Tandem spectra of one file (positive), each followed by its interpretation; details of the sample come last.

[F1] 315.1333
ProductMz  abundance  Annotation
81.0705  95  C6H9+
102.0913  1000  C5H12NO+
123.1183  241
232.9317  117
250.9417  100
269.1278  227  C16H17N2O2+ (loss of CH2O2)
282.1043  50
287.1424  104
297.1220  244  C17H17N2O3+ (loss of H2O)
315.1327  596  C17H19N2O4+ precursor
Annotation: Ion formula probably C17H19N2O4+. The call may need more than this one scan. (p = 0.54). Retention 2.1 min.
Candidates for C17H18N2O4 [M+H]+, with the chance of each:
- C=CC1=C(C)C(=O)NC1=Cc1[nH]c(C=O)c(CCC(=O)O)c1C: 0.08
- C=CC1=C(C)C(=Cc2[nH]c(C=O)c(CCC(=O)O)c2C)NC1=O: 0.04
- other: 0.88

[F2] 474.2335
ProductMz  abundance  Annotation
84.0807  151  C5H10N+
99.0451  121
102.0914  143  C5H12NO+
115.0402  121
123.1167  479  C9H15+
159.0649  193  C7H11O4+
203.0547  244  C8H11O6+
216.1227  806  C10H18NO4+
260.1121  1000  C11H18NO6+
474.2330  496  C22H36NO10+ precursor
Annotation: Ion formula probably C22H36NO10+. (p = 0.70). Retention 2.2 min.

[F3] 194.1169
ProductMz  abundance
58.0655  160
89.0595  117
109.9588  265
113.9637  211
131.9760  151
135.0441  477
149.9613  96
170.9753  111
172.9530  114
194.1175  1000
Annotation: The ion is C11H16NO2+. Retention 2.1 min.

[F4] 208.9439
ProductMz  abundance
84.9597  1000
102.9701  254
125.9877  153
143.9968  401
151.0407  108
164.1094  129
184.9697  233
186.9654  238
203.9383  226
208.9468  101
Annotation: Likely inorganic or metal-containing ion. (p = 0.80). Retention 2.0 min.

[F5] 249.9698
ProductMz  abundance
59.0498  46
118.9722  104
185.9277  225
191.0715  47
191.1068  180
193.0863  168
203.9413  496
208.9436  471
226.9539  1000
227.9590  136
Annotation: Likely inorganic or metal-containing ion. (p = 0.80). Retention 2.2 min.

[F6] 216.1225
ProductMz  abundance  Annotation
83.0499  181  C5H7O+ (loss of C5H11NO3)
111.0440  612  C6H7O2+ (loss of C4H11NO2)
126.0927  184
155.0703  896  C8H11O3+ (loss of C2H7NO)
173.0807  803  C8H13O4+ (loss of C2H5N)
176.9719  268
194.9435  952
198.1126  371  C10H16NO3+ (loss of H2O)
200.1280  425
216.1230  1000  C10H18NO4+ precursor
Annotation: The ion is C10H18NO4+. This scan alone may not settle the call. (p = 0.98). Retention 2.2 min.

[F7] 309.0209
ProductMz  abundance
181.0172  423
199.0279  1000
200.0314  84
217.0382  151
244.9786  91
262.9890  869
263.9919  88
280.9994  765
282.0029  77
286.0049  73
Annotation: Likely calcium adduct ion: CaC11H13N2O4S+. (p = 0.67). Retention 1.9 min.

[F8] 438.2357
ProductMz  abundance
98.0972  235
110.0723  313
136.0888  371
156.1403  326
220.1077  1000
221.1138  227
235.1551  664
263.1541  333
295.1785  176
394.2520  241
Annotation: Losses from the precursor: C8H13NO5 to 235.1551. By mass alone: 98.0972 C6H12N+. Formula: undetermined. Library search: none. Retention 2.1 min.

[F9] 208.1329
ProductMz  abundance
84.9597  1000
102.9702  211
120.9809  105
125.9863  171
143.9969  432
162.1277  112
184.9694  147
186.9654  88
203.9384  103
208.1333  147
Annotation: The ion is C12H18NO2+. This ion alone may not settle the call. Much of the strong signal is not assigned to this ion. Retention 2.0 min.

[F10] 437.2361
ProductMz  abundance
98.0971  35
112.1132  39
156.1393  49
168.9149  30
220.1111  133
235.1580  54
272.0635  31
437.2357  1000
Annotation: The ion is C18H38NaO10+. This ion alone may not settle the call. Retention 2.1 min.

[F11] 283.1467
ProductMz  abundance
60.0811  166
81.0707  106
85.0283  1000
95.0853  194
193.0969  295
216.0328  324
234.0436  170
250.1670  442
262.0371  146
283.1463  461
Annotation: By mass alone: 95.0853 C7H11+, 85.0283 C4H5O2+, 81.0707 C6H9+, 60.0811 C3H10N+. Possible markers: 85.0283 (the acylcarnitine marker). Formula: undetermined. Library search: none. Retention 2.2 min.

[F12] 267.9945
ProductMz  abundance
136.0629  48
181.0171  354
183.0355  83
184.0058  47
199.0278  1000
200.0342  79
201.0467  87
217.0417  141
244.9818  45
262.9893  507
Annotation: Likely metal adduct ion. (p = 0.72). Retention 1.9 min.

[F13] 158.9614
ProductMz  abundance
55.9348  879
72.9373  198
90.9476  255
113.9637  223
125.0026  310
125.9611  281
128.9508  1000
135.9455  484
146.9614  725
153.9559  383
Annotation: Likely inorganic or metal-containing ion. (p = 0.80). Retention 2.0 min.

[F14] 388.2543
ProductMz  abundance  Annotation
89.0597  1000  C4H9O2+ (piece *CCOCCO)
90.0637  61
133.0861  580  C6H13O3+ (piece *CCOCCOCCO)
134.0905  24
177.1126  173  C8H17O4+ (piece *CCOCCOCCOCCO)
371.2343  187
372.2368  34
Annotation: [M+NH4]+ of C16H34O9, probably Octaethylene glycol, OCCOCCOCCOCCOCCOCCOCCOCCO. (p = 0.90). Retention 2.0 min.
Candidates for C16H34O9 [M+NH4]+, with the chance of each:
- Octaethylene glycol, OCCOCCOCCOCCOCCOCCOCCOCCO: 0.90
- other: 0.10

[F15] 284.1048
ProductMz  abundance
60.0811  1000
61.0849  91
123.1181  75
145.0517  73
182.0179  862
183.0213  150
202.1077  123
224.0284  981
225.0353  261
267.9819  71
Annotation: By mass alone: 60.0811 C3H10N+. Formula: undetermined. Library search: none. Retention 2.2 min.

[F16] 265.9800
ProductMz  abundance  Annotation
117.0573  484  C8H7N+•
143.0729  391  C10H9N+•
145.0535  33
187.0645  60
220.9092  84
221.9077  36
223.9704  1000  C9H7BrNO+ (loss of C2H2O)
224.9775  133  C9H8BrNO+•
225.9684  663
265.9804  389  C11H9BrNO2+ precursor
Annotation: Ion formula probably C11H9BrNO2+. (p = 0.63). Retention 2.1 min.

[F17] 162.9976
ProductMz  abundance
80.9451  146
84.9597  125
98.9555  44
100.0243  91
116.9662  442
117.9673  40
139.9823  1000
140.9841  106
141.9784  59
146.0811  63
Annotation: Likely inorganic or metal-containing ion. (p = 0.80). Retention 2.0 min.

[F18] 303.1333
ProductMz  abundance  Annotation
60.0811  105
85.0284  1000  C4H5O2+
103.0388  70
125.0961  88  C8H13O+ (loss of C11H7NaO)
145.0496  125
227.1307  48
228.0887  63
243.1120  176
245.1379  59
285.1224  112
Annotation: Ion formula probably C19H20NaO2+. May be an in-source fragment. (p = 0.58). Retention 2.2 min.

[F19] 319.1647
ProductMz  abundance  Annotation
60.0811  147  C3H10N+ protonated trimethylamine
85.0284  1000  C4H5O2+ acylcarnitine marker
86.0325  61
130.0652  804  C9H8N+ indolylmethyl (quinolinium)
131.0701  68
176.0706  321  C10H10NO2+ (piece *OC(=O)Cc1c[nH]c2ccccc12)
217.0971  161  C12H13N2O2+ (loss of C5H10O2)
260.0911  146  C14H14NO4+ (loss of C3H9N)
289.1173  280  C15H17N2O4+ (loss of C2H6)
319.1648  825  C17H23N2O4+ precursor
Annotation: [M+H]+ of C17H22N2O4, probably C[N+](C)(C)CC(CC(=O)[O-])OC(=O)Cc1c[nH]c2ccccc12. (p = 0.73). Retention 2.0 min.
Candidates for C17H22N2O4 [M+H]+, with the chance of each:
- C[N+](C)(C)CC(CC(=O)[O-])OC(=O)Cc1c[nH]c2ccccc12: 0.73
- other: 0.27

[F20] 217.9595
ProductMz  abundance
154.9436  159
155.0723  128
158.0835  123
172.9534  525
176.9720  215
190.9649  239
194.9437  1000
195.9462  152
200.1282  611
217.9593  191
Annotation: Likely inorganic or metal-containing ion. (p = 0.80). Retention 2.0 min.

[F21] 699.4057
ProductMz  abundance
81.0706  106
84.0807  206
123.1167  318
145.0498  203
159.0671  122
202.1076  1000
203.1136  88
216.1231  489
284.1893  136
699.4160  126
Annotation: By mass alone: 123.1167 C9H15+, 84.0807 C5H10N+, 81.0706 C6H9+. Possible markers: 84.0807 (lysine or pipecolate immonium). Formula: undetermined. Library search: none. Retention 2.2 min.

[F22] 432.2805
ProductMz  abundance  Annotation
87.0444  30
89.0596  1000  C4H9O2+ (piece *CCOCCO)
90.0638  49
107.0705  31
133.0861  630  C6H13O3+ (piece *CCOCCOCCO)
134.0905  34
177.1122  159  C8H17O4+ (piece *CCOCCOCCOCCO)
221.1414  22
415.2523  103  C18H39O10+ (loss of NH3)
416.2628  24
Annotation: [M+NH4]+ of C18H38O10, probably Nonaethylene glycol, OCCOCCOCCOCCOCCOCCOCCOCCOCCO. (p = 0.88). Retention 2.1 min.
Candidates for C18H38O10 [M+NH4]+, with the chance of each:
- Nonaethylene glycol, OCCOCCOCCOCCOCCOCCOCCOCCOCCO: 0.88
- other: 0.12

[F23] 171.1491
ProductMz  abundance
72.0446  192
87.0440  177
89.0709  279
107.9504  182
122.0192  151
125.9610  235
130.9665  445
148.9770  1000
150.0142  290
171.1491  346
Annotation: Ion formula probably C9H19N2O+. Much of the strong signal is not assigned to this ion. Retention 1.9 min.

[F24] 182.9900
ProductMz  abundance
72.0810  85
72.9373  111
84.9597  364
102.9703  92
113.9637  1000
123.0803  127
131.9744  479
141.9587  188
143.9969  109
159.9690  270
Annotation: Likely inorganic or metal-containing ion. (p = 0.80). Retention 2.0 min.

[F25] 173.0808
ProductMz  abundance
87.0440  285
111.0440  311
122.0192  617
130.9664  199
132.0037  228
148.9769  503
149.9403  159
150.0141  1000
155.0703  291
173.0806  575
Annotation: Losses from the precursor: H2O to 155.0703. By mass alone: 87.0440 C4H7O2+. Formula: undetermined. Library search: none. Retention 2.2 min.

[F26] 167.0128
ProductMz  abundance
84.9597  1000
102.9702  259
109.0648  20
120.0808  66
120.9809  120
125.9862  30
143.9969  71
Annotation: Likely inorganic or metal-containing ion. (p = 0.80). Retention 2.1 min.

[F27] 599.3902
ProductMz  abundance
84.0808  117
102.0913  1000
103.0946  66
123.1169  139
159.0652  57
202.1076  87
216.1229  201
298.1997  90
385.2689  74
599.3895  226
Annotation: By mass alone: 123.1169 C9H15+, 84.0808 C5H10N+. Formula: undetermined. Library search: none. Retention 2.0 min.

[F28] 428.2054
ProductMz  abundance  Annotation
50.0718  31
62.9286  32
70.0658  30
86.0972  238  C5H12N+
104.1069  882  C5H14NO+
106.9621  33
170.0957  39
184.0733  1000  C5H15NO4P+
196.0021  36
428.2072  82  C17H35NO9P+ precursor
Annotation: Likely the lipid LPC 9:1;O2 (C17H34NO9P, [M+H]+). (p = 0.77). Retention 2.1 min.

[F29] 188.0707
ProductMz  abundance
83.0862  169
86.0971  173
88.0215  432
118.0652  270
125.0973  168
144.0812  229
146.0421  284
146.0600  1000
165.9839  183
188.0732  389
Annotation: The ion is C11H10NO2+. Retention 2.3 min.

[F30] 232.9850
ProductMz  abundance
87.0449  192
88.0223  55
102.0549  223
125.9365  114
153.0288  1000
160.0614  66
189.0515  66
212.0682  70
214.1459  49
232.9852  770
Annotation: Losses from the precursor: SO3 to 153.0288. By mass alone: 153.0288 C6H5N2O3+. Formula: undetermined. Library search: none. Retention 1.9 min.

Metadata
Organism: Homo sapiens
Mass spectrometer: Q Exactive
Preparation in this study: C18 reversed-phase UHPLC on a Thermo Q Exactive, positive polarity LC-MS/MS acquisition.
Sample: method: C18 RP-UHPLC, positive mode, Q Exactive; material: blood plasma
Project: ONR HumanStudy
Repository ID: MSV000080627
